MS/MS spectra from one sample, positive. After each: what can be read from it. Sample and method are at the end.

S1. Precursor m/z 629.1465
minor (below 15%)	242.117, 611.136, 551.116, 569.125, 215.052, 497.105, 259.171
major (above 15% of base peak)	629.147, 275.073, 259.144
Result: The ion is C28H30NaO15+. This scan alone may not settle the call. Observed at 4.6 min.

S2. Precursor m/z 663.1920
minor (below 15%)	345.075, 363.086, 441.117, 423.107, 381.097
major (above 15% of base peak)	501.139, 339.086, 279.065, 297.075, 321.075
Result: C31H35O16+; most likely C31H34O16 as [M+H]+. No structure assigned. (p = 0.86). Observed at 5.2 min.
Peaks:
  501.139 C25H25O11+
  441.117 C23H21O9+
  423.107 C23H19O8+
  381.097 C21H17O7+
  363.086 C21H15O6+
  345.075 C21H13O5+
  339.086 C19H15O6+
  321.075 C19H13O5+
  297.075 C17H13O5+
  279.065 C17H11O4+

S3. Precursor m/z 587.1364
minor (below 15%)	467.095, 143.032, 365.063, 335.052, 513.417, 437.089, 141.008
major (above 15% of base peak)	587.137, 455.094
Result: C26H28NaO14+; most likely C26H28O14 as [M+Na]+. No structure assigned. (p = 1.00). Observed at 4.3 min.
Peaks:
  587.137 precursor
  455.094 C21H20NaO10+
  365.063 C18H14NaO7+
  335.052 C17H12NaO6+
  143.032 C4H8NaO4+
Possible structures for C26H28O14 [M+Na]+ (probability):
  O=c1cc(-c2ccc(O)cc2)oc2c(C3OC(CO)C(O)C(O)C3OC3OC(CO)C(O)C3O)c(O)cc(O)c12: 28%
  O=c1cc(-c2ccc(O)cc2)oc2c(C3OC(CO)C(O)C(O)C3OC3OCC(O)C(O)C3O)c(O)cc(O)c12: 4%
  other: 68%

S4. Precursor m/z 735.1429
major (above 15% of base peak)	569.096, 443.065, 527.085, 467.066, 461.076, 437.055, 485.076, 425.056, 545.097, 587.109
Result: Formula candidates: C29H35O20S+ (score 0.79, explains 87%); C32H31O20+ (score 0.21, explains 83%). Top candidate: [M+H]+ of C29H34O20S. Observed at 5.0 min.

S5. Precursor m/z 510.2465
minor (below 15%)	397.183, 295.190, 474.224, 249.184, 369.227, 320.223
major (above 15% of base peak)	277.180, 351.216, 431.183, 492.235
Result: Formula candidates: C27H37NNaO7+ (score 0.81, explains 92%). Top candidate: [M+Na]+ of C27H37NO7. Assuming C27H37NNaO7+: peaks explained: 492.235 C27H35NNaO6+, 369.227 C20H33O6+, 320.223 C19H30NO3+, 295.190 C17H27O4+, 277.180 C17H25O3+, 249.184 C16H25O2+. Mass differences fit H2O to 492.235. Observed at 5.6 min.

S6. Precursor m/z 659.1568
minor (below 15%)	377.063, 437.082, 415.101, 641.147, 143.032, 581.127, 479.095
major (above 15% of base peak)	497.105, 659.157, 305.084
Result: C29H32NaO16+; most likely C29H32O16 as [M+Na]+. No structure assigned. (p = 0.82). Observed at 4.4 min.
Peaks:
  659.157 precursor
  497.105 C23H22NaO11+
  377.063 C19H14NaO7+
  305.084 C10H18NaO9+

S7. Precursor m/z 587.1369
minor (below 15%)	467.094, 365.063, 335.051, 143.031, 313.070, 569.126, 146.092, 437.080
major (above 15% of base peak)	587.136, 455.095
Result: C26H28NaO14+; most likely C26H28O14 as [M+Na]+. No structure assigned. (p = 1.00). Observed at 4.3 min.
Peaks:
  587.136 precursor
  569.126 C26H26NaO13+ (H2O lost)
  467.094 C22H20NaO10+
  455.095 C21H20NaO10+
  365.063 C18H14NaO7+
  143.031 C4H8NaO4+
Possible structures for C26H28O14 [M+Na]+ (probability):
  O=c1cc(-c2ccc(O)cc2)oc2c(C3OC(CO)C(O)C(O)C3OC3OC(CO)C(O)C3O)c(O)cc(O)c12: 28%
  O=c1cc(-c2ccc(O)cc2)oc2c(C3OC(CO)C(O)C(O)C3OC3OCC(O)C(O)C3O)c(O)cc(O)c12: 4%
  other: 68%

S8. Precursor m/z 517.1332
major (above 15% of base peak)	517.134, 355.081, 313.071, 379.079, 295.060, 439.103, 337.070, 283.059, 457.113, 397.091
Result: Tentatively CC(=O)OCC1OC(c2c(O)cc3oc(-c4ccc(O)cc4)cc(=O)c3c2O)C(OC(C)=O)C(O)C1O or a related isomer (C25H24O12, [M+H]+). (p = 0.52). Observed at 4.8 min.
Peaks:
  517.134 precursor
  457.113 C23H21O10+ (C2H4O2 lost)
  439.103 C23H19O9+ (C2H6O3 lost)
  397.091 C21H17O8+
  355.081 C19H15O7+
  337.070 C19H13O6+
  313.071 C17H13O6+
  295.060 C17H11O5+
  283.059 C16H11O5+

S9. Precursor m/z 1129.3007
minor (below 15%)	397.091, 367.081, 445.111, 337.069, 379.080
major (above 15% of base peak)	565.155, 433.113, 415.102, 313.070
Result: The ion is C52H57O28+. (p = 0.99). Observed at 4.3 min.
Peaks:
  445.111 C22H21O10+
  433.113 C21H21O10+
  415.102 C21H19O9+
  397.091 C21H17O8+
  367.081 C20H15O7+
  313.070 C17H13O6+

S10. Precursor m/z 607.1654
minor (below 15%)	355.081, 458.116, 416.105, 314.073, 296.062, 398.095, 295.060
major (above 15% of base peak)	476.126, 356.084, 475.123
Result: The ion is C28H31O15+. This scan alone may not settle the call. Some main peaks are unassigned, so the spectrum may be mixed. Observed at 4.6 min.

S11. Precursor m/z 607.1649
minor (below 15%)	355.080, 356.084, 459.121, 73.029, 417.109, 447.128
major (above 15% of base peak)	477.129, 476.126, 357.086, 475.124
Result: Best ion formula, uncertain: C28H31O15+. Some main peaks are unassigned, so the spectrum may be mixed. Observed at 4.4 min.

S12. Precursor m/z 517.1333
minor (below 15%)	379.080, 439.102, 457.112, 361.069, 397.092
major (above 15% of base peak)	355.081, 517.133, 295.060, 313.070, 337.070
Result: Tentatively CC(=O)OCC1OC(c2c(O)cc3oc(-c4ccc(O)cc4)cc(=O)c3c2O)C(OC(C)=O)C(O)C1O or a related isomer (C25H24O12, [M+H]+). (p = 0.52). Observed at 4.8 min.
Peaks:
  517.133 precursor
  457.112 C23H21O10+ (C2H4O2 lost)
  439.102 C23H19O9+ (C2H6O3 lost)
  397.092 C21H17O8+
  379.080 C21H15O7+
  355.081 C19H15O7+
  337.070 C19H13O6+
  313.070 C17H13O6+
  295.060 C17H11O5+

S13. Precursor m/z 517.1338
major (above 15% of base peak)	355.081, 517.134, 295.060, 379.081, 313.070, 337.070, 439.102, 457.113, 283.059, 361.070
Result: Tentatively CC(=O)OCC1OC(c2c(O)cc3oc(-c4ccc(O)cc4)cc(=O)c3c2O)C(OC(C)=O)C(O)C1O or a related isomer (C25H24O12, [M+H]+). (p = 0.52). Observed at 4.8 min.
Peaks:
  517.134 precursor
  457.113 C23H21O10+ (C2H4O2 lost)
  439.102 C23H19O9+ (C2H6O3 lost)
  379.081 C21H15O7+
  355.081 C19H15O7+
  337.070 C19H13O6+
  313.070 C17H13O6+
  295.060 C17H11O5+
  283.059 C16H11O5+

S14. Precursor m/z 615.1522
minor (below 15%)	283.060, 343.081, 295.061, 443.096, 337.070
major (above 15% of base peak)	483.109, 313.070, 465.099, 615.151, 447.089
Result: Formula candidates: C33H27O12+ (score 0.14, explains 89%). Mass differences fit C5H8O4 to 483.109. Observed at 5.3 min.

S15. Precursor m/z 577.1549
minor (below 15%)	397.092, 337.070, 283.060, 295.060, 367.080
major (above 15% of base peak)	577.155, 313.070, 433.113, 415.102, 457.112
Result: C27H29O14+; most likely C27H28O14 as [M+H]+. No structure assigned. (p = 0.71). Observed at 4.7 min.
Peaks:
  577.155 precursor
  457.112 C23H21O10+
  433.113 C21H21O10+
  415.102 C21H19O9+
  397.092 C21H17O8+
  367.080 C20H15O7+
  337.070 C19H13O6+
  313.070 C17H13O6+
  295.060 C17H11O5+
  283.060 C16H11O5+

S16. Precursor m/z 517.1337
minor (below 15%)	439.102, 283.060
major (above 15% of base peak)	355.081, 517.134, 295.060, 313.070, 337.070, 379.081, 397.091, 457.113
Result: Tentatively CC(=O)OCC1OC(c2c(O)cc3oc(-c4ccc(O)cc4)cc(=O)c3c2O)C(OC(C)=O)C(O)C1O or a related isomer (C25H24O12, [M+H]+). (p = 0.52). Observed at 4.7 min.
Peaks:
  517.134 precursor
  457.113 C23H21O10+ (C2H4O2 lost)
  439.102 C23H19O9+ (C2H6O3 lost)
  397.091 C21H17O8+
  379.081 C21H15O7+
  355.081 C19H15O7+
  337.070 C19H13O6+
  313.070 C17H13O6+
  295.060 C17H11O5+
  283.060 C16H11O5+

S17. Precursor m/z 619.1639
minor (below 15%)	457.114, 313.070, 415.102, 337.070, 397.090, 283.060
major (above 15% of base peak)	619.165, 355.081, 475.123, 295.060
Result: C29H31O15+; most likely C29H30O15 as [M+H]+. No structure assigned. (p = 0.71). Observed at 5.1 min.
Peaks:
  619.165 precursor
  475.123 C23H23O11+
  457.114 C23H21O10+
  415.102 C21H19O9+
  397.090 C21H17O8+
  355.081 C19H15O7+
  337.070 C19H13O6+
  313.070 C17H13O6+
  295.060 C17H11O5+
  283.060 C16H11O5+

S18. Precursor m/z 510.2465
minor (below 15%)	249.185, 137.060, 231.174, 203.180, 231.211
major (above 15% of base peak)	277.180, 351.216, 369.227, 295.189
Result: Formula candidates: C22H41NO10P+ (score 0.57, explains 100%); C27H37NNaO7+ (score 0.28, explains 100%); C29H36NO7+ (score 0.08, explains 100%). Assuming C22H41NO10P+: fragments: 369.227 C20H33O6+, 351.216 C20H31O5+, 295.189 C17H27O4+, 277.180 C17H25O3+, 249.185 C16H25O2+, 231.174 C16H23O+, 203.180 C15H23+, 137.060 C8H9O2+. Mass differences fit C2H8NO4P to 369.227. Observed at 5.5 min.

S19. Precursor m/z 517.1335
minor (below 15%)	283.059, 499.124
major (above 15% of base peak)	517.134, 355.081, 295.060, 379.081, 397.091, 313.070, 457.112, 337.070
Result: Tentatively CC(=O)OCC1OC(c2c(O)cc3oc(-c4ccc(O)cc4)cc(=O)c3c2O)C(OC(C)=O)C(O)C1O or a related isomer (C25H24O12, [M+H]+). (p = 0.52). Observed at 4.7 min.
Peaks:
  517.134 precursor
  499.124 C25H23O11+ (H2O lost)
  457.112 C23H21O10+ (C2H4O2 lost)
  397.091 C21H17O8+
  379.081 C21H15O7+
  355.081 C19H15O7+
  337.070 C19H13O6+
  313.070 C17H13O6+
  295.060 C17H11O5+
  283.059 C16H11O5+

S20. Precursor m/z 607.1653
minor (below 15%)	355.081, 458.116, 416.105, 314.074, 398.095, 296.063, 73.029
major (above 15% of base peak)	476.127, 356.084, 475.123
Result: The ion is C28H31O15+. This scan alone may not settle the call. Observed at 4.6 min.

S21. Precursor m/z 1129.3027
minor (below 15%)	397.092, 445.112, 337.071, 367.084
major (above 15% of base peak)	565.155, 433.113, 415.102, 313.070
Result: The ion is C52H57O28+. (p = 0.99). Observed at 4.3 min.
Peaks:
  433.113 C21H21O10+
  415.102 C21H19O9+
  397.092 C21H17O8+
  313.070 C17H13O6+

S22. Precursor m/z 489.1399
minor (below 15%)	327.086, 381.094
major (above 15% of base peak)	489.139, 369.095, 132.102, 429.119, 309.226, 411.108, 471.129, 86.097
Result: Mass differences fit H2O to 471.129, C2H4O2 to 429.119, C6H10O5 to 327.086. Low-mass fragments fit 132.102 C6H14NO2+, 86.097 C5H12N+. Observed at 5.6 min.

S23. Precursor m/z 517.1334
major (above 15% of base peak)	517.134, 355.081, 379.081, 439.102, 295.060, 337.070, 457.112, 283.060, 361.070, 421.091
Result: Tentatively CC(=O)OCC1OC(c2c(O)cc3oc(-c4ccc(O)cc4)cc(=O)c3c2O)C(OC(C)=O)C(O)C1O or a related isomer (C25H24O12, [M+H]+). Likely class: Flavonoids. (p = 0.52). Observed at 4.8 min.
Peaks:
  517.134 precursor
  457.112 C23H21O10+ (C2H4O2 lost)
  439.102 C23H19O9+ (C2H6O3 lost)
  421.091 C23H17O8+ (C2H8O4 lost)
  379.081 C21H15O7+
  355.081 C19H15O7+
  337.070 C19H13O6+
  295.060 C17H11O5+
  283.060 C16H11O5+

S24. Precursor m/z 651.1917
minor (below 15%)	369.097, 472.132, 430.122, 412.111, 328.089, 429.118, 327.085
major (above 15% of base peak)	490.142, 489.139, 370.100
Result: The ion is C30H35O16+. This scan alone may not settle the call. Observed at 4.9 min.

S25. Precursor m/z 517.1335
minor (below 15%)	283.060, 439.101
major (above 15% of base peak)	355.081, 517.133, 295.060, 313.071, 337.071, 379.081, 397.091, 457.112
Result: Tentatively CC(=O)OCC1OC(c2c(O)cc3oc(-c4ccc(O)cc4)cc(=O)c3c2O)C(OC(C)=O)C(O)C1O or a related isomer (C25H24O12, [M+H]+). Likely class: Flavonoids. (p = 0.52). Observed at 4.6 min.
Peaks:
  517.133 precursor
  457.112 C23H21O10+ (C2H4O2 lost)
  439.101 C23H19O9+ (C2H6O3 lost)
  397.091 C21H17O8+
  379.081 C21H15O7+
  355.081 C19H15O7+
  337.071 C19H13O6+
  313.071 C17H13O6+
  295.060 C17H11O5+
  283.060 C16H11O5+

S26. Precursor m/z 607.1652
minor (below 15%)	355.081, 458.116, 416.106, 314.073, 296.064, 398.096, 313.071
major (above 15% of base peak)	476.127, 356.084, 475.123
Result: The ion is C28H31O15+. This scan alone may not settle the call. Some main peaks are unassigned, so the spectrum may be mixed. Observed at 4.6 min.

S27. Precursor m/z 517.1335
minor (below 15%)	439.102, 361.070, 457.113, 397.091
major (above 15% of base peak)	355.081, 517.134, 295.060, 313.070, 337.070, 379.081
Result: Tentatively CC(=O)OCC1OC(c2c(O)cc3oc(-c4ccc(O)cc4)cc(=O)c3c2O)C(OC(C)=O)C(O)C1O or a related isomer (C25H24O12, [M+H]+). (p = 0.52). Observed at 4.7 min.
Peaks:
  517.134 precursor
  457.113 C23H21O10+ (C2H4O2 lost)
  439.102 C23H19O9+ (C2H6O3 lost)
  397.091 C21H17O8+
  379.081 C21H15O7+
  355.081 C19H15O7+
  337.070 C19H13O6+
  313.070 C17H13O6+
  295.060 C17H11O5+

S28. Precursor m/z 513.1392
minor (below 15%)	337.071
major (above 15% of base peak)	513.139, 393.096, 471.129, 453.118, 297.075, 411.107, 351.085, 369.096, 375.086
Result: C26H25O11+; most likely C26H24O11 as [M+H]+. No structure assigned. (p = 0.72). Observed at 5.3 min.
Peaks:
  513.139 precursor
  471.129 C24H23O10+ (C2H2O lost)
  453.118 C24H21O9+ (C2H4O2 lost)
  411.107 C22H19O8+
  393.096 C22H17O7+
  375.086 C22H15O6+
  369.096 C20H17O7+
  351.085 C20H15O6+
  337.071 C19H13O6+
  297.075 C17H13O5+

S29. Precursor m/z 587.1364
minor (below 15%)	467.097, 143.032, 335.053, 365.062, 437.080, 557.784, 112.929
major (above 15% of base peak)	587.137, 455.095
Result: C26H28NaO14+; most likely C26H28O14 as [M+Na]+. No structure assigned. (p = 1.00). Observed at 4.2 min.
Peaks:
  587.137 precursor
  455.095 C21H20NaO10+
  335.053 C17H12NaO6+
  143.032 C4H8NaO4+
Possible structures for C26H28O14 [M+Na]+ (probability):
  O=c1cc(-c2ccc(O)cc2)oc2c(C3OC(CO)C(O)C(O)C3OC3OC(CO)C(O)C3O)c(O)cc(O)c12: 28%
  O=c1cc(-c2ccc(O)cc2)oc2c(C3OC(CO)C(O)C(O)C3OC3OCC(O)C(O)C3O)c(O)cc(O)c12: 4%
  other: 68%

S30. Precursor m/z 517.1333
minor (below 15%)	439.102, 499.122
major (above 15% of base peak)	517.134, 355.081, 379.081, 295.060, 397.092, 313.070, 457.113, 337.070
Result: Tentatively CC(=O)OCC1OC(c2c(O)cc3oc(-c4ccc(O)cc4)cc(=O)c3c2O)C(OC(C)=O)C(O)C1O or a related isomer (C25H24O12, [M+H]+). Likely class: Flavonoids. (p = 0.52). Observed at 4.7 min.
Peaks:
  517.134 precursor
  499.122 C25H23O11+ (H2O lost)
  457.113 C23H21O10+ (C2H4O2 lost)
  439.102 C23H19O9+ (C2H6O3 lost)
  397.092 C21H17O8+
  379.081 C21H15O7+
  355.081 C19H15O7+
  337.070 C19H13O6+
  313.070 C17H13O6+
  295.060 C17H11O5+

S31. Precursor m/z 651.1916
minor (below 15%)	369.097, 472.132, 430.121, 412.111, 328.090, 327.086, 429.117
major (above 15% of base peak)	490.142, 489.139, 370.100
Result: The ion is C30H35O16+. This scan alone may not settle the call. Observed at 4.9 min.

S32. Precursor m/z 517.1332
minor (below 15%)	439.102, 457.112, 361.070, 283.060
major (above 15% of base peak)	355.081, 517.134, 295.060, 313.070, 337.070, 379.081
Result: Tentatively CC(=O)OCC1OC(c2c(O)cc3oc(-c4ccc(O)cc4)cc(=O)c3c2O)C(OC(C)=O)C(O)C1O or a related isomer (C25H24O12, [M+H]+). Likely class: Flavonoids. (p = 0.52). Observed at 4.8 min.
Peaks:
  517.134 precursor
  457.112 C23H21O10+ (C2H4O2 lost)
  439.102 C23H19O9+ (C2H6O3 lost)
  379.081 C21H15O7+
  355.081 C19H15O7+
  337.070 C19H13O6+
  313.070 C17H13O6+
  295.060 C17H11O5+
  283.060 C16H11O5+

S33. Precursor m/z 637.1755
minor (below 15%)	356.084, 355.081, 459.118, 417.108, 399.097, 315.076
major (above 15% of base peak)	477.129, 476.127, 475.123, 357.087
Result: C29H33O16+; most likely C29H32O16 as [M+H]+. No structure assigned. Some main peaks are unassigned, so the spectrum may be mixed. Observed at 4.4 min.

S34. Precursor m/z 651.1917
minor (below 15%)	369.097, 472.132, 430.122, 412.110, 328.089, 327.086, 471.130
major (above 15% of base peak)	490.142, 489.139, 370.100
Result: The ion is C30H35O16+. This scan alone may not settle the call. Observed at 5.2 min.

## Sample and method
Sample origin: Beta vulgaris
Instrument: Orbitrap Fusion
Sample: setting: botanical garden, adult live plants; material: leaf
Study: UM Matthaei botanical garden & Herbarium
